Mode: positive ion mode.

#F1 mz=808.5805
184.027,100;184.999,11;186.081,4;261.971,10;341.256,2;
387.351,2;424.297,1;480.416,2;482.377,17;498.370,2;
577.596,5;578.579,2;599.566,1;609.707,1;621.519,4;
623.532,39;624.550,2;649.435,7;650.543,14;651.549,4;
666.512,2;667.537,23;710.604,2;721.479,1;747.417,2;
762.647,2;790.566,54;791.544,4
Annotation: A weak lead: PC 34:2;O2, C42H80NO10P, [M+NH4]+. The selected precursor is its M+1 isotope peak. (p = 0.55). Elutes at 48.4 min.

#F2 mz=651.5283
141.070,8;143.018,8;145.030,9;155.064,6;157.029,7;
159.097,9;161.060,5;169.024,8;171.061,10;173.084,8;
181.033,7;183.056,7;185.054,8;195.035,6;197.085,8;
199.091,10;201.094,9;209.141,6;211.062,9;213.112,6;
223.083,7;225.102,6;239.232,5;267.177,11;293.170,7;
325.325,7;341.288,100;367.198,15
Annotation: Composition C43H71O4+; not identified further. A better scan would help confirm this. Some main peaks are unassigned, so the spectrum may be mixed. Elutes at 48.2 min.

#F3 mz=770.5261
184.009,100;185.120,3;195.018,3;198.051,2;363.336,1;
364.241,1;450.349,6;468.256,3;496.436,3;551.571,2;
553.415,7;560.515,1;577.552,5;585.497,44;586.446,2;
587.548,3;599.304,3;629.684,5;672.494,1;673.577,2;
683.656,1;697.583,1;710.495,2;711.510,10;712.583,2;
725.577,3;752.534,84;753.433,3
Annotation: Best ion formula, uncertain: C42H77NO9P+. Elutes at 47.7 min.

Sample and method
Organism: Mus musculus
Preparation in this study: Modified Folch chloroform-methanol-water extraction; lipid layer in methanol; nanoUPLC HSS T3 column, 90 min gradient; Velos Orbitrap, HCD and CID, positive mode.
Material: lung
Strain: C57BL/6J
Method: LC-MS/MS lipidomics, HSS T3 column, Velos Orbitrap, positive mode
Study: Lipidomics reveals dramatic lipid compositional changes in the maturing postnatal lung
